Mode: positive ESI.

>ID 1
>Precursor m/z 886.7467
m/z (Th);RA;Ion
67.055;1.00;C5H7+
91.055;0.74;C7H7+
79.054;0.69;C6H7+
81.070;0.58;C6H9+
851.716;0.49;C55H95O6+
95.049;0.33;C6H7O+
93.070;0.32;C7H9+
105.070;0.27;C8H9+
95.086;0.20;C7H11+
69.070;0.17;C5H9+
65.039;0.15;C5H5+
886.752;0.14;C55H100NO7+ precursor
869.720;0.13;
105.045;0.13;
115.055;0.10;C9H7+
131.086;0.08;C10H11+
117.070;0.07;C9H9+
81.034;0.07;C5H5O+
128.062;0.06;
107.086;0.06;C8H11+
103.055;0.06;C8H7+
549.487;0.05;
ID: Tentative composition C55H100NO7+. This spectrum alone may not be enough to confirm it. RT 0.8 min. Collision energy 53.

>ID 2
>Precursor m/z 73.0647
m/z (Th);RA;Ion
73.065;1.00;C4H9O+ precursor
55.055;0.08;C4H7+
57.034;0.02;C3H5O+
56.088;0.01;
ID: C4H9O+; most likely C4H8O as [M+H]+. No structure assigned. Likely class: Organooxygen compounds. RT 1.0 min. Collision energy 53.
Chance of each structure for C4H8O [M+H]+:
  2-methylpropanal, CC(C)C=O 41%
  Butanone, CCC(C)=O 21%
  Butanal, CCCC=O 10%
  Tetrahydrofuran, C1CCOC1 9%
  not listed 19%

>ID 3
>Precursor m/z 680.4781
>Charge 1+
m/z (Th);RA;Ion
663.457;1.00;C42H64O4P+
327.079;0.81;C18H16O4P+
57.070;0.70;C4H9+
383.140;0.63;
91.055;0.61;C7H7+
95.050;0.32;C6H7O+
439.205;0.29;C26H32O4P+
67.055;0.22;C5H7+
117.070;0.20;C9H9+
152.063;0.20;
105.070;0.16;C8H9+
79.054;0.15;C6H7+
55.055;0.12;C4H7+
53.039;0.11;C4H5+
91.950;0.11;
153.070;0.09;C12H9+
104.062;0.09;
119.086;0.09;C9H11+
105.046;0.08;
65.039;0.08;C5H5+
81.070;0.08;C6H9+
115.054;0.07;C9H7+
ID: Likely Tris(2,4-di-tert-butylphenyl)phosphate, CC(C)(C)c1ccc(OP(=O)(Oc2ccc(C(C)(C)C)cc2C(C)(C)C)Oc2ccc(C(C)(C)C)cc2C(C)(C)C)c(C(C)(C)C)c1 or a close isomer (C42H63O4P, [M+NH4]+). RT 0.9 min. Collision energy 53.
Chance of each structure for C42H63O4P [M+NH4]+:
  Tris(2,4-di-tert-butylphenyl)phosphate, CC(C)(C)c1ccc(OP(=O)(Oc2ccc(C(C)(C)C)cc2C(C)(C)C)Oc2ccc(C(C)(C)C)cc2C(C)(C)C)c(C(C)(C)C)c1 34%
  tris(3,5-ditert-butylphenyl) phosphate, CC(C)(C)c1cc(OP(=O)(Oc2cc(C(C)(C)C)cc(C(C)(C)C)c2)Oc2cc(C(C)(C)C)cc(C(C)(C)C)c2)cc(C(C)(C)C)c1 6%
  tris[4-(2,4,4-trimethylpentan-2-yl)phenyl] phosphate, CC(C)(C)CC(C)(C)c1ccc(OP(=O)(Oc2ccc(C(C)(C)CC(C)(C)C)cc2)Oc2ccc(C(C)(C)CC(C)(C)C)cc2)cc1 5%
  tris(3,4-ditert-butylphenyl) phosphate, CC(C)(C)c1ccc(OP(=O)(Oc2ccc(C(C)(C)C)c(C(C)(C)C)c2)Oc2ccc(C(C)(C)C)c(C(C)(C)C)c2)cc1C(C)(C)C 3%
  not listed 52%

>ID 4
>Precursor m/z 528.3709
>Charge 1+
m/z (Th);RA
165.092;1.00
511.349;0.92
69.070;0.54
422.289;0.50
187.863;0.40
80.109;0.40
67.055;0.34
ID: Tentative composition C29H54NO5S+. RT 0.8 min. Collision energy 53.

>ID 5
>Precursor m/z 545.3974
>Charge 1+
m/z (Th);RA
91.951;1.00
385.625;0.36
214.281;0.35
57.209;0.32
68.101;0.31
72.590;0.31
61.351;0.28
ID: Tentative composition C29H57N2O5S+. Another ion of the same compound would help confirm this. Some main peaks are unassigned, so the spectrum may be mixed. RT 0.8 min. Collision energy 53.

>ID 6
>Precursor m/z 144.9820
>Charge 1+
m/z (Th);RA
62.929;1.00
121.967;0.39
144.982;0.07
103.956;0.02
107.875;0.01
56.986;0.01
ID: Likely inorganic or metal-containing ion. RT 0.8 min. Collision energy 53.

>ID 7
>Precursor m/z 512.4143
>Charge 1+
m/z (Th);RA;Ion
512.419;1.00;C26H58NO8+ precursor
57.070;0.47;C4H9+
89.060;0.34;C4H9O2+
495.392;0.31;C26H55O8+
91.953;0.14;
55.055;0.11;C4H7+
71.086;0.09;C5H11+
119.887;0.09;
56.935;0.09;
91.948;0.08;
249.236;0.07;
226.073;0.07;
86.940;0.06;
142.109;0.06;
78.989;0.06;
141.874;0.06;
ID: Tentative composition C26H58NO8+. This spectrum alone may not be enough to confirm it. RT 1.0 min. Collision energy 53.
Chance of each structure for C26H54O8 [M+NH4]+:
  Dodecylheptaglycol, CCCCCCCCCCCCOCCOCCOCCOCCOCCOCCOCCO 44%
  not listed 56%

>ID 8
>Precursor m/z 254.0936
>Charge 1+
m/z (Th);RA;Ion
141.070;1.00;C11H9+
142.078;0.97;C11H10+•
177.047;0.92;C11H10Cl+
138.995;0.54;C7H4ClO+
125.016;0.45;C7H6Cl+
67.055;0.45;C5H7+
254.096;0.41;C13H17ClNO2+ precursor
139.006;0.38;
111.045;0.35;C6H7O2+
115.055;0.28;C9H7+
65.039;0.25;C5H5+
55.055;0.20;C4H7+
129.011;0.17;C6H6ClO+
91.055;0.14;C7H7+
149.016;0.12;C9H6Cl+
162.023;0.11;C10H7Cl+•
95.050;0.10;C6H7O+
81.070;0.09;C6H9+
58.029;0.09;C2H4NO+
140.992;0.09;
120.081;0.09;C8H10N+
51.024;0.08;C4H3+
ID: Tentative composition C13H17ClNO2+. RT 1.0 min. Collision energy 53.

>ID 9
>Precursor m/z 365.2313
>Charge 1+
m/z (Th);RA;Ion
53.039;1.00;C4H5+
79.055;0.90;C6H7+
91.054;0.77;C7H7+
81.070;0.69;C6H9+
95.050;0.64;C6H7O+
67.055;0.52;C5H7+
55.055;0.48;C4H7+
107.049;0.45;C7H7O+
91.952;0.38;
105.070;0.38;C8H9+
81.034;0.34;C5H5O+
55.018;0.33;C3H3O+
128.063;0.31;C10H8+•
129.071;0.28;C10H9+
65.039;0.22;C5H5+
115.055;0.22;C9H7+
59.050;0.21;C3H7O+
103.055;0.20;C8H7+
93.070;0.18;C7H9+
142.078;0.17;C11H10+•
151.112;0.17;C10H15O+
141.069;0.16;
ID: A weak lead: FA 20:5;O3 methyl ester, C21H32O5, [M+H]+. RT 1.0 min. Collision energy 53.

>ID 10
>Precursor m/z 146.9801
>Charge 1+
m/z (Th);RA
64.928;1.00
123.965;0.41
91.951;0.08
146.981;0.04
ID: Likely inorganic or metal-containing ion. A better scan would help confirm this. RT 0.8 min. Collision energy 53.

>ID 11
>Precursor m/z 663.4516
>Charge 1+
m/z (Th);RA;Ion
663.456;1.00;C42H64O4P+ precursor
327.079;0.90;C18H16O4P+
57.070;0.63;C4H9+
91.055;0.48;C7H7+
383.142;0.33;C22H24O4P+
95.049;0.30;C6H7O+
152.063;0.22;C12H8+•
117.070;0.18;C9H9+
105.070;0.14;C8H9+
607.392;0.14;C38H56O4P+
67.055;0.10;C5H7+
79.055;0.10;C6H7+
251.049;0.09;C12H12O4P+
65.039;0.08;C5H5+
439.205;0.08;C26H32O4P+
104.062;0.07;
53.039;0.07;C4H5+
55.055;0.07;C4H7+
105.045;0.06;
153.071;0.06;C12H9+
168.058;0.06;
147.118;0.06;C11H15+
ID: C42H64O4P+; most likely C42H63O4P as [M+H]+. No structure assigned. Likely class: Organic phosphoric acids and derivatives. RT 0.9 min. Collision energy 53.
Chance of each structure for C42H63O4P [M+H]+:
  Tris(2,4-di-tert-butylphenyl)phosphate, CC(C)(C)c1ccc(OP(=O)(Oc2ccc(C(C)(C)C)cc2C(C)(C)C)Oc2ccc(C(C)(C)C)cc2C(C)(C)C)c(C(C)(C)C)c1 24%
  tris(3,4-ditert-butylphenyl) phosphate, CC(C)(C)c1ccc(OP(=O)(Oc2ccc(C(C)(C)C)c(C(C)(C)C)c2)Oc2ccc(C(C)(C)C)c(C(C)(C)C)c2)cc1C(C)(C)C 4%
  tris[4-(2,4,4-trimethylpentan-2-yl)phenyl] phosphate, CC(C)(C)CC(C)(C)c1ccc(OP(=O)(Oc2ccc(C(C)(C)CC(C)(C)C)cc2)Oc2ccc(C(C)(C)CC(C)(C)C)cc2)cc1 4%
  tris[2-(2,4,4-trimethylpentan-2-yl)phenyl] phosphate, CC(C)(C)CC(C)(C)c1ccccc1OP(=O)(Oc1ccccc1C(C)(C)CC(C)(C)C)Oc1ccccc1C(C)(C)CC(C)(C)C 3%
  not listed 65%

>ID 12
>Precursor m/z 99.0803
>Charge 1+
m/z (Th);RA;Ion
99.081;1.00;C6H11O+ precursor
79.055;0.97;
81.070;0.96;C6H9+
53.039;0.66;C4H5+
91.952;0.33;
59.050;0.27;C3H7O+
58.029;0.21;
65.039;0.19;C5H5+
77.977;0.17;
ID: C6H11O+; most likely C6H10O as [M+H]+. No structure assigned. RT 1.0 min. Collision energy 53.
Chance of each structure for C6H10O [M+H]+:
  Methylpentynol, C#CC(C)(O)CC 49%
  2-methylpent-4-yn-2-ol, C#CCC(C)(C)O 4%
  not listed 47%

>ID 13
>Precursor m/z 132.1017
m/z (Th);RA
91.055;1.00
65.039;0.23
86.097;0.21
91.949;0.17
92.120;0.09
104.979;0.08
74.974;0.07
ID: C6H14NO2+; most likely C6H13NO2 as [M+H]+. No structure assigned. Some main peaks are unassigned, so the spectrum may be mixed. RT 0.9 min. Collision energy 53.

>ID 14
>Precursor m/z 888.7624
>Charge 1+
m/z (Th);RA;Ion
67.055;1.00;C5H7+
79.054;0.67;C6H7+
853.731;0.65;C55H97O6+
91.055;0.60;C7H7+
81.070;0.55;C6H9+
95.049;0.40;C6H7O+
95.086;0.23;C7H11+
93.070;0.22;C7H9+
105.070;0.20;C8H9+
888.775;0.18;C55H102NO7+ precursor
69.070;0.16;C5H9+
65.039;0.14;C5H5+
105.045;0.13;
91.949;0.10;
871.732;0.10;
615.498;0.07;
119.086;0.07;C9H11+
575.502;0.07;
129.070;0.06;C10H9+
117.070;0.05;C9H9+
107.086;0.05;C8H11+
115.054;0.05;C9H7+
ID: Tentative composition C55H102NO7+. This spectrum alone may not be enough to confirm it. RT 0.8 min. Collision energy 53.

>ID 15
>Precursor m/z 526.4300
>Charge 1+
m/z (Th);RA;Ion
526.436;1.00;C27H60NO8+ precursor
57.070;0.52;C4H9+
509.405;0.32;C27H57O8+
91.950;0.26;
89.060;0.24;
71.086;0.12;C5H11+
55.055;0.10;C4H7+
395.947;0.10;
291.159;0.09;
ID: C27H60NO8+; most likely C27H56O8 as [M+NH4]+. No structure assigned. RT 1.0 min. Collision energy 53.
Chance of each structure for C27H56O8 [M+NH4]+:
  CCCCCCCCCCCCCOCCOCCOCCOCCOCCOCCOCCO 51%
  CC(C)CCCCCCCCCCOCCOCCOCCOCCOCCOCCOCCO 10%
  not listed 39%

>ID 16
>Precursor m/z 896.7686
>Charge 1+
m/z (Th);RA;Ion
67.055;1.00;C5H7+
896.769;0.60;C57H102NO6+ precursor
79.054;0.46;C6H7+
91.055;0.45;C7H7+
81.070;0.42;C6H9+
95.050;0.25;C6H7O+
95.086;0.20;C7H11+
65.039;0.19;C5H5+
105.070;0.12;C8H9+
879.752;0.11;
69.070;0.11;C5H9+
93.070;0.10;C7H9+
599.505;0.06;C39H67O4+
105.046;0.05;
115.054;0.04;C9H7+
119.087;0.03;
103.055;0.03;
702.382;0.03;
397.246;0.03;
92.058;0.03;
518.075;0.03;
129.071;0.03;
ID: C57H102NO6+; most likely C57H98O6 as [M+NH4]+. No structure assigned. RT 0.8 min. Collision energy 53.

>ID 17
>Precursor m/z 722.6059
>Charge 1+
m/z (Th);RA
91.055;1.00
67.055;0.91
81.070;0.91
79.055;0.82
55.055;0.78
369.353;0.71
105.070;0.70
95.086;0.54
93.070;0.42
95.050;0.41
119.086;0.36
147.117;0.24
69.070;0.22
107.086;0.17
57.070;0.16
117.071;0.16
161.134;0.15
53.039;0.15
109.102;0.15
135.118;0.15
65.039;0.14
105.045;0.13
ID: Formula candidates: C47H80NO4+, score 0.61. The first would be C47H76O4 as [M+NH4]+. Under C47H80NO4+: fragment formulas: 369.353 C27H45+, 161.134 C12H17+, 147.117 C11H15+, 135.118 C10H15+, 119.086 C9H11+, 117.071 C9H9+, 109.102 C8H13+, 107.086 C8H11+, 105.070 C8H9+, 95.086 C7H11+, 95.050 C6H7O+, 93.070 C7H9+, 91.055 C7H7+, 81.070 C6H9+, 79.055 C6H7+, 69.070 C5H9+, 67.055 C5H7+, 65.039 C5H5+, 57.070 C4H9+, 55.055 C4H7+, 53.039 C4H5+. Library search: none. RT 0.9 min. Collision energy 53.

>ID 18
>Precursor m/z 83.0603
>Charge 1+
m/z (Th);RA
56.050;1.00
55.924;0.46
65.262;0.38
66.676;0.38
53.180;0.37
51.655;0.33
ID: The ion is C4H7N2+. A better scan would help confirm this. Some main peaks are unassigned, so the spectrum may be mixed. RT 0.8 min. Collision energy 53.

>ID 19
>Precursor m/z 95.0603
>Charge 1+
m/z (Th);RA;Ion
54.034;1.00;C3H4N+
55.042;0.04;
95.061;0.02;C5H7N2+ precursor
73.469;0.02;
60.586;0.02;
53.625;0.02;
ID: The ion is C5H7N2+. RT 0.8 min. Collision energy 53.

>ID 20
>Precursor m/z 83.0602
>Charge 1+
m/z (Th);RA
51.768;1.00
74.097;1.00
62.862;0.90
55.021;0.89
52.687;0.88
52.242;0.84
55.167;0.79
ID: The ion is C4H7N2+. A better scan would help confirm this. Some main peaks are unassigned, so the spectrum may be mixed. RT 1.1 min. Collision energy 53.

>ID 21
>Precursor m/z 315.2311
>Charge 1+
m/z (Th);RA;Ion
91.055;1.00;C7H7+
128.062;0.75;C10H8+•
115.055;0.56;C9H7+
129.070;0.48;C10H9+
79.054;0.47;C6H7+
105.070;0.44;C8H9+
67.055;0.40;C5H7+
95.050;0.29;C6H7O+
117.070;0.26;C9H9+
141.070;0.25;C11H9+
143.086;0.21;C11H11+
155.086;0.21;C12H11+
55.055;0.21;C4H7+
315.230;0.19;C21H31O2+ precursor
65.039;0.18;C5H5+
225.104;0.17;
103.055;0.16;C8H7+
153.069;0.16;
55.018;0.16;C3H3O+
212.095;0.15;
131.086;0.15;C10H11+
145.066;0.15;C10H9O+
ID: The ion is C21H31O2+. The spectrum may be mixed. RT 1.0 min. Collision energy 53.

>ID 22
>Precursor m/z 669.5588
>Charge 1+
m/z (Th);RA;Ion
91.055;1.00;C7H7+
67.055;0.94;C5H7+
81.070;0.82;C6H9+
79.055;0.73;C6H7+
105.070;0.73;C8H9+
55.055;0.67;C4H7+
369.353;0.55;C27H45+
95.086;0.50;C7H11+
669.563;0.43;C47H73O2+ precursor
93.070;0.40;C7H9+
119.086;0.30;C9H11+
95.049;0.28;C6H7O+
69.070;0.27;C5H9+
107.086;0.21;C8H11+
109.102;0.21;C8H13+
147.117;0.20;C11H15+
117.070;0.16;C9H9+
161.133;0.14;C12H17+
57.070;0.13;C4H9+
65.039;0.13;C5H5+
53.039;0.13;C4H5+
133.102;0.11;C10H13+
ID: Tentative composition C47H73O2+. RT 0.9 min. Collision energy 53.
Chance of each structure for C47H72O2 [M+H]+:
  CC(C=CC1=C(C)CCCC1(C)C)=CC=CC(C)=CC(=O)OC1CCC2(C)C(=CCC3C4CC(C(C)CCCC(C)C)CC4(C)CCC32)C1 39%
  CC(C=CC1=C(C)CCCC1(C)C)=CC=CC(C)=CC(=O)OC1CCC2(C)C(=CCC3C2CCC2(C)C(C(C)CCCC(C)C)CCC32)C1 5%
  not listed 56%

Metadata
Source: Rattus norvegicus
Instrument: Thermo Q Exactive Orbitrap
Treatment: vehicle (saline)
Health: control (group housed)
Time: 3 weeks treatment
Material: serum
This injection: chromatography: HILIC; SeQuant ZIC-HILIC (150 x 2.1mm,5um); group: Control
Dataset: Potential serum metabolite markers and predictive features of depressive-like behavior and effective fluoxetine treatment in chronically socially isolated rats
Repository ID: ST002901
